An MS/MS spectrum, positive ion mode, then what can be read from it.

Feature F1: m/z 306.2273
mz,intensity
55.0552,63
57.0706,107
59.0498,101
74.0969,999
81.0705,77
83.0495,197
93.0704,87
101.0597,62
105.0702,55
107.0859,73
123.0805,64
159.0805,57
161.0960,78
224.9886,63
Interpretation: Best ion formula, uncertain: C15H32NO5+. RT 1.1 min.
Peak formulas, by exact mass: 161.0960: C11H13O+; 159.0805: C11H11O+; 123.0805: C8H11O+; 107.0859: C8H11+; 105.0702: C8H9+; 101.0597: C5H9O2+; 93.0704: C7H9+; 83.0495: C5H7O+; 81.0705: C6H9+; 74.0969: C4H12N+; 59.0498: C3H7O+; 57.0706: C4H9+; 55.0552: C4H7+

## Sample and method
Source given for the study: environmental samples
MS platform: Q Exactive HF
Study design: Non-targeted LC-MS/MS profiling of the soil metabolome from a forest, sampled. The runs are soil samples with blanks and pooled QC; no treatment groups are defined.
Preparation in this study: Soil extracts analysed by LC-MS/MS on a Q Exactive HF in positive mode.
Setting: forest
Material: forest soil
Method: positive mode LC-MS/MS, Q Exactive HF
Dataset: Tuebingen Forest Soil Meta-Metabolome
MassIVE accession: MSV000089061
